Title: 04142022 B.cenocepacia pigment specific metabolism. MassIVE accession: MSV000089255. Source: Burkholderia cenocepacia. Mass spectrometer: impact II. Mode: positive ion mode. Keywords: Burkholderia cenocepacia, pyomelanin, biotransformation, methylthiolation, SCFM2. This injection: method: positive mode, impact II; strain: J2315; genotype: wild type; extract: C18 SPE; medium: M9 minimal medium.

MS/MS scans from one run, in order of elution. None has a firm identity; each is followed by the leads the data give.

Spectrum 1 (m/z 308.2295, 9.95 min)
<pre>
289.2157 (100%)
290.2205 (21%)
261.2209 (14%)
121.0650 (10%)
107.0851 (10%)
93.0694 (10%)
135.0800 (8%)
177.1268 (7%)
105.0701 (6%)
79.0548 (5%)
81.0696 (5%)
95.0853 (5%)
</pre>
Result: Best ion formula, uncertain: C19H31O3+. The selected precursor is its M+1 isotope peak.

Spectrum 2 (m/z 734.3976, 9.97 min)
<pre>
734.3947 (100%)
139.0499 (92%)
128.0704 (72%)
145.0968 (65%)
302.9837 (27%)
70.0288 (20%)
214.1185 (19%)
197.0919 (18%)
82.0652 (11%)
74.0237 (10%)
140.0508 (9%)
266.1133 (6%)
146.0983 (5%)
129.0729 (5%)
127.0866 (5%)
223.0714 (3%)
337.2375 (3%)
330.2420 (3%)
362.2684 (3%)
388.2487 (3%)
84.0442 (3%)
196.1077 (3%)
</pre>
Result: Low-mass fragments fit 145.0968 C6H13N2O2+, 139.0499 C6H7N2O2+, 82.0652 C5H8N+, 74.0237 C2H4NO2+, 70.0288 C3H4NO+.

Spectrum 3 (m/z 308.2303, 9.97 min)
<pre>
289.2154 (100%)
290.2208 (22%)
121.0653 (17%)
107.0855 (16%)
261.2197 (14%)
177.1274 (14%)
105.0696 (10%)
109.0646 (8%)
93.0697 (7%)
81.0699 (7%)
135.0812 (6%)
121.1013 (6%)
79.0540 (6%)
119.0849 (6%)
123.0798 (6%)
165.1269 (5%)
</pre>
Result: Composition C19H31O3+; not identified further. The selected precursor is its M+1 isotope peak.

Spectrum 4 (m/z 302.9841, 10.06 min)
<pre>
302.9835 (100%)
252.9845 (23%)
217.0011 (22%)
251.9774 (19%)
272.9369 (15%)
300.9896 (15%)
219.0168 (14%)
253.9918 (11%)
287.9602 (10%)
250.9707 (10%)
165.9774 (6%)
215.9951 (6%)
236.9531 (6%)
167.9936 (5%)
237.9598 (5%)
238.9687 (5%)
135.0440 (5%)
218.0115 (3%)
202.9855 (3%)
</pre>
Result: Likely metal adduct ion.

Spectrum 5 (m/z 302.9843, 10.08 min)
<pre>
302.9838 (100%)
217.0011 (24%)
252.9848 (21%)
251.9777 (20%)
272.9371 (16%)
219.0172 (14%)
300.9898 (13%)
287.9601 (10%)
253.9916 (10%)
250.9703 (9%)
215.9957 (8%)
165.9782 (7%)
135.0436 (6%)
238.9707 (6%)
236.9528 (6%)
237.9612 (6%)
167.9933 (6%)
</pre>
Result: Likely metal adduct ion.

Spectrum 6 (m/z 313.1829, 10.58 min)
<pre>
91.0541 (100%) "C7H7+"
157.1221 (97%) "C9H17O2+"
313.1830 (66%) "C17H29O3S+ (precursor)"
99.0807 (17%) "C6H11O+"
139.1113 (12%) "C9H15O+"
158.1253 (11%)
105.0700 (10%) "C8H9+"
93.0697 (9%) "C7H9+"
107.0490 (9%) "C7H7O+"
71.0852 (9%) "C5H11+"
92.0576 (8%)
81.0705 (8%) "C6H9+"
171.0108 (7%) "C7H7O3S+"
121.1000 (6%)
159.0103 (6%) "C6H7O3S+"
97.1007 (6%) "C7H13+"
197.1530 (6%) "C12H21O2+"
97.0650 (5%) "C6H9O+"
</pre>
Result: Tentatively 4-undecylbenzenesulfonic acid, CCCCCCCCCCCc1ccc(S(=O)(=O)O)cc1 or a related isomer (C17H28O3S, [M+H]+). Class: Benzene and substituted derivatives. This scan alone may not settle the call.
Chance of each structure for C17H28O3S [M+H]+: 4-undecylbenzenesulfonic acid, CCCCCCCCCCCc1ccc(S(=O)(=O)O)cc1, p=0.69; other, p=0.31

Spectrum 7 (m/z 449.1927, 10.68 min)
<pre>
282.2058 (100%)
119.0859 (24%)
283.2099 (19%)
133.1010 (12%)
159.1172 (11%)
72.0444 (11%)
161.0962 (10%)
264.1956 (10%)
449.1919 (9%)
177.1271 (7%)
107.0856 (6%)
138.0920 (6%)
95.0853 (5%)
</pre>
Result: Formula candidates: C22H29N2O8+, score 0.52; C23H33N2O3S2+, score 0.14. The first would be C22H28N2O8 as [M+H]+. If C22H29N2O8+: assigned ions: 264.1956 C16H26NO2+, 177.1271 C12H17O+, 161.0962 C11H13O+, 159.1172 C12H15+, 138.0920 C8H12NO+, 133.1010 C10H13+, 119.0859 C9H11+, 107.0856 C8H11+, 95.0853 C7H11+, 72.0444 C3H6NO+.

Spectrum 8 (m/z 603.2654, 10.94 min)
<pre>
155.0701 (100%) "C8H11O3+"
69.0335 (50%) "C4H5O+"
241.1068 (36%) "C12H17O5+"
327.1435 (17%) "C16H23O7+"
345.1547 (14%) "C16H25O8+"
259.1176 (12%) "C12H19O6+"
156.0729 (8%)
173.0808 (8%) "C8H13O4+"
431.1906 (7%) "C20H31O10+"
242.1101 (6%)
87.0446 (4%) "C4H7O2+"
</pre>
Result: C28H43O14+; most likely C28H42O14 as [M+H]+. No structure assigned.
Chance of each structure: CC1CC(=O)OC(C)CC(=O)OC(C)CC(=O)OC(C)CC(=O)OC(C)CC(=O)OC(C)CC(=O)OC(C)CC(=O)O1 as [M+H]+, p=0.49; CC(O)CC(=O)OC(C)CC(=O)OC(C)CC(=O)OC(C)CC(=O)OC(C)CC(=O)OC(C)CC(=O)OC(C)CC(=O)O as [M+H-H2O]+, p=0.12; other, p=0.39

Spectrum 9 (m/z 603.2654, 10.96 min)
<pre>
155.0700 (100%) "C8H11O3+"
69.0334 (59%) "C4H5O+"
241.1071 (37%) "C12H17O5+"
345.1545 (20%) "C16H25O8+"
327.1436 (16%) "C16H23O7+"
259.1170 (10%) "C12H19O6+"
173.0811 (8%) "C8H13O4+"
156.0742 (8%)
87.0438 (7%) "C4H7O2+"
431.1909 (7%) "C20H31O10+"
242.1100 (6%)
603.2628 (5%) "C28H43O14+ (precursor)"
413.1792 (5%) "C20H29O9+"
70.0371 (4%)
</pre>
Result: C28H43O14+; most likely C28H42O14 as [M+H]+. No structure assigned.
Chance of each structure: CC1CC(=O)OC(C)CC(=O)OC(C)CC(=O)OC(C)CC(=O)OC(C)CC(=O)OC(C)CC(=O)OC(C)CC(=O)O1 as [M+H]+, p=0.49; CC(O)CC(=O)OC(C)CC(=O)OC(C)CC(=O)OC(C)CC(=O)OC(C)CC(=O)OC(C)CC(=O)OC(C)CC(=O)O as [M+H-H2O]+, p=0.12; other, p=0.39

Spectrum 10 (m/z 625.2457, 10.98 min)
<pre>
625.2453 (100%) "C28H42NaO14+ (precursor)"
281.0992 (72%) "C12H18NaO6+"
367.1359 (49%) "C16H24NaO8+"
623.0309 (29%)
195.0627 (25%) "C8H12NaO4+"
453.1737 (20%)
368.1403 (9%)
282.1015 (8%)
539.2084 (5%) "C24H36NaO12+ loss of C4H6O2"
454.1758 (4%)
</pre>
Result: [M+Na]+ of C28H42O14; best candidate, uncertain: CC1CC(=O)OC(C)CC(=O)OC(C)CC(=O)OC(C)CC(=O)OC(C)CC(=O)OC(C)CC(=O)OC(C)CC(=O)O1.
Chance of each structure for C28H42O14 [M+Na]+: CC1CC(=O)OC(C)CC(=O)OC(C)CC(=O)OC(C)CC(=O)OC(C)CC(=O)OC(C)CC(=O)OC(C)CC(=O)O1, p=0.59; CCC1OC(=O)C(CC)OC(=O)C(CC)OC(=O)C(CC)OC(=O)C(CC)OC(=O)C(CC)OC(=O)C(CC)OC1=O, p=0.06; other, p=0.35

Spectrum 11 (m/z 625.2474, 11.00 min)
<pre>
625.2454 (100%) "C28H42NaO14+ (precursor)"
281.0994 (63%) "C12H18NaO6+"
367.1360 (46%) "C16H24NaO8+"
623.0314 (33%)
195.0627 (23%) "C8H12NaO4+"
453.1726 (19%) "C20H30NaO10+"
539.2089 (8%) "C24H36NaO12+ loss of C4H6O2"
368.1398 (8%)
282.1022 (8%)
454.1779 (4%)
541.0076 (4%)
196.0659 (2%)
</pre>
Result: [M+Na]+ of C28H42O14; best candidate, uncertain: CC1CC(=O)OC(C)CC(=O)OC(C)CC(=O)OC(C)CC(=O)OC(C)CC(=O)OC(C)CC(=O)OC(C)CC(=O)O1. Class: Carboxylic acids and derivatives.
Chance of each structure for C28H42O14 [M+Na]+: CC1CC(=O)OC(C)CC(=O)OC(C)CC(=O)OC(C)CC(=O)OC(C)CC(=O)OC(C)CC(=O)OC(C)CC(=O)O1, p=0.58; CCC1OC(=O)C(CC)OC(=O)C(CC)OC(=O)C(CC)OC(=O)C(CC)OC(=O)C(CC)OC(=O)C(CC)OC1=O, p=0.06; other, p=0.36

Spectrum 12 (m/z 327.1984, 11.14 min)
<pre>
91.0541 (100%) "C7H7+"
327.1981 (91%) "C18H31O3S+ (precursor)"
165.1276 (44%) "C11H17O+"
107.0486 (12%) "C7H7O+"
307.2262 (12%)
105.0693 (11%) "C8H9+"
85.1009 (8%) "C6H13+"
171.0101 (8%)
92.0582 (8%)
166.1306 (8%)
71.0853 (7%) "C5H11+"
159.0115 (7%) "C6H7O3S+"
185.0262 (7%) "C8H9O3S+"
308.2293 (6%)
81.0700 (5%) "C6H9+"
</pre>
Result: Tentatively Dodecylbenzenesulfonic acid, CCCCCCCCCCCCc1ccc(S(=O)(=O)O)cc1 or a related isomer (C18H30O3S, [M+H]+).
Chance of each structure for C18H30O3S [M+H]+: Dodecylbenzenesulfonic acid, CCCCCCCCCCCCc1ccc(S(=O)(=O)O)cc1, p=0.53; other, p=0.47

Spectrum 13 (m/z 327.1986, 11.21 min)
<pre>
91.0541 (100%) "C7H7+"
165.1271 (70%) "C11H17O+"
327.1980 (66%) "C18H31O3S+ (precursor)"
307.2263 (40%)
308.2310 (16%)
166.1308 (14%)
289.2158 (11%)
171.0116 (10%) "C7H7O3S+"
99.0809 (10%) "C6H11O+"
107.0485 (9%) "C7H7O+"
109.0647 (9%) "C7H9O+"
185.0270 (8%) "C8H9O3S+"
105.0696 (8%) "C8H9+"
71.0853 (7%) "C5H11+"
95.0854 (6%) "C7H11+"
131.0853 (6%) "C10H11+"
199.0419 (6%) "C9H11O3S+"
92.0579 (6%)
95.0493 (5%) "C6H7O+"
81.0697 (5%) "C6H9+"
85.1006 (5%) "C6H13+"
290.2177 (5%)
</pre>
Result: Tentatively Dodecylbenzenesulfonic acid, CCCCCCCCCCCCc1ccc(S(=O)(=O)O)cc1 or a related isomer (C18H30O3S, [M+H]+). Class: Benzene and substituted derivatives.
Chance of each structure for C18H30O3S [M+H]+: Dodecylbenzenesulfonic acid, CCCCCCCCCCCCc1ccc(S(=O)(=O)O)cc1, p=0.53; other, p=0.47

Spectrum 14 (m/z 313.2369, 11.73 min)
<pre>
157.1219 (100%) "C9H17O2+"
85.0283 (88%) "C4H5O2+"
295.2262 (80%) "C18H31O3+ loss of H2O"
313.2370 (27%) "C18H33O4+ (precursor)"
225.1488 (26%) "C13H21O3+ loss of C5H12O"
81.0697 (17%) "C6H9+"
121.1013 (17%) "C9H13+"
97.0651 (17%) "C6H9O+"
93.0695 (15%) "C7H9+"
95.0857 (15%) "C7H11+"
296.2299 (15%)
139.1114 (13%) "C9H15O+"
99.0801 (13%) "C6H11O+"
158.1252 (11%)
179.1431 (10%) "C12H19O+"
79.0541 (9%) "C6H7+"
197.1538 (9%) "C12H21O2+"
107.0855 (7%) "C8H11+"
185.1160 (7%)
207.1387 (7%)
97.1011 (6%) "C7H13+"
109.1015 (6%) "C8H13+"
</pre>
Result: Composition C18H33O4+; not identified further. This scan alone may not settle the call.

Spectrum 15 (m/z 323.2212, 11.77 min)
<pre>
221.1533 (100%) "C14H21O2+"
220.1696 (41%)
222.1565 (16%)
167.9937 (12%)
137.0595 (12%) "C8H9O2+"
94.0653 (8%)
179.1065 (7%) "C11H15O2+"
95.0490 (6%) "C6H7O+"
85.0645 (5%) "C5H9O+"
305.2121 (4%) "C19H29O3+ loss of H2O"
304.2270 (3%)
178.1223 (2%)
</pre>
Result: Best ion formula, uncertain: C19H31O4+.

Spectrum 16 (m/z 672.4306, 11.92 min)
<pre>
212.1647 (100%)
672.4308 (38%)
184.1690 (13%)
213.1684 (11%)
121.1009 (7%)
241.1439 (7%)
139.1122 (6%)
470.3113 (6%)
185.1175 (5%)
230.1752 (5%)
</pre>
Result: Low-mass fragments fit 139.1122 C9H15O+, 121.1009 C9H13+.

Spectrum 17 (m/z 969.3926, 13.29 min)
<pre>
969.3925 (100%) "C44H66NaO22+ (precursor)"
539.2108 (5%)
625.2477 (4%)
367.1367 (4%) "C16H24NaO8+"
</pre>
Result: C44H66NaO22+; most likely C44H66O22 as [M+Na]+. No structure assigned. This scan alone may not settle the call.
Chance of each structure for C44H66O22 [M+Na]+: CC1CC(=O)OC(C)CC(=O)OC(C)CC(=O)OC(C)CC(=O)OC(C)CC(=O)OC(C)CC(=O)OC(C)CC(=O)OC(C)CC(=O)OC(C)CC(=O)OC(C)CC(=O)OC(C)CC(=O)O1 (in silico), p=0.13; other, p=0.87

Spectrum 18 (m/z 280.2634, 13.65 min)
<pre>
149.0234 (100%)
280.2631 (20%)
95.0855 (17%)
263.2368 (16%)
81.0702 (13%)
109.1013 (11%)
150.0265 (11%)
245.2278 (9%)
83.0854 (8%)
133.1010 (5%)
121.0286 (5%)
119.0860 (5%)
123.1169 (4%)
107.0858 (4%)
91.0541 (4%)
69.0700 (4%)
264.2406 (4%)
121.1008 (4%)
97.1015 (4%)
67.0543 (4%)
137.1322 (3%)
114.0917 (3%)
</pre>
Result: Composition C18H34NO+; not identified further. Some main peaks are unassigned, so the spectrum may be mixed.

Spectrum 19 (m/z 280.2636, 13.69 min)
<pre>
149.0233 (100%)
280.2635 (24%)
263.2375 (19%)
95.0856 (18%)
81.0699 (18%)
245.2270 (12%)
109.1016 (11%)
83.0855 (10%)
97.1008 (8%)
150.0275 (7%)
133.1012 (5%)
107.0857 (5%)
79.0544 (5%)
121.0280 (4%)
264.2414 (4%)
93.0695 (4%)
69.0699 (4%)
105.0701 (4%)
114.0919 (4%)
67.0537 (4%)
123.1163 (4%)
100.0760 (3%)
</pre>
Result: Composition C18H34NO+; not identified further.

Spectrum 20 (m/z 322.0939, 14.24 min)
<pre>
224.0197 (100%) "C10H10NOS2+ loss of C6H10O"
167.9936 (64%) "C7H6NS2+"
322.0927 (31%) "C16H20NO2S2+ (precursor)"
166.9861 (13%) "C7H5NS2+•"
280.0822 (10%) "C14H18NOS2+ loss of C2H2O"
182.0085 (8%)
99.0808 (8%) "C6H11O+"
225.0205 (7%)
226.0164 (6%)
169.9899 (6%)
162.0384 (5%) "C9H8NS+"
</pre>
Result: C16H20NO2S2+; most likely C16H19NO2S2 as [M+H]+. No structure assigned.
Chance of each structure for C16H19NO2S2 [M+H]+: CCCCCC(=O)C(Sc1nc2ccccc2s1)C(C)=O (in silico), p=0.15; other, p=0.85

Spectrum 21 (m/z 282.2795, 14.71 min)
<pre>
282.2788 (100%) "C18H36NO+ (precursor)"
265.2524 (18%) "C18H33O+ loss of NH3"
83.0858 (15%) "C6H11+"
247.2419 (14%) "C18H31+ loss of H2O + NH3"
97.1014 (12%) "C7H13+"
69.0701 (8%) "C5H9+"
95.0858 (8%) "C7H11+"
114.0914 (7%) "C6H12NO+"
100.0759 (7%) "C5H10NO+"
81.0701 (6%) "C6H9+"
93.0703 (6%) "C7H9+"
135.1171 (6%) "C10H15+"
97.0650 (6%) "C6H9O+"
111.1170 (5%) "C8H15+"
121.1011 (5%) "C9H13+"
111.0807 (5%) "C7H11O+"
109.1015 (5%) "C8H13+"
107.0858 (4%) "C8H11+"
86.0603 (4%) "C4H8NO+"
128.1070 (4%) "C7H14NO+"
266.2558 (4%)
149.1325 (4%) "C11H17+"
</pre>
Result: Tentatively the lipid FA 18:1 amide (C18H35NO, [M+H]+).

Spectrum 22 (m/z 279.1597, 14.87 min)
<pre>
149.0234 (100%) "C8H5O3+"
265.2519 (14%)
83.0858 (12%) "C6H11+"
247.2419 (12%)
97.1012 (11%) "C7H13+"
150.0268 (7%)
81.0699 (7%) "C6H9+"
95.0854 (6%) "C7H11+"
69.0702 (6%) "C5H9+"
97.0648 (6%) "C6H9O+"
109.1009 (5%) "C8H13+"
114.0914 (5%)
100.0757 (5%)
111.1169 (4%) "C8H15+"
93.0710 (4%)
107.0858 (4%) "C8H11+"
</pre>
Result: C16H23O4+; most likely C16H22O4 as [M+H]+. No structure assigned.
Chance of each structure for C16H22O4 [M+H]+: Dibutyl phthalate, CCCCOC(=O)c1ccccc1C(=O)OCCCC, p=0.13; Diisobutyl phthalate, CC(C)COC(=O)c1ccccc1C(=O)OCC(C)C, p=0.04; Octyl hydrogen phthalate, CCCCCCCCOC(=O)c1ccccc1C(=O)O, p=0.03; other, p=0.80
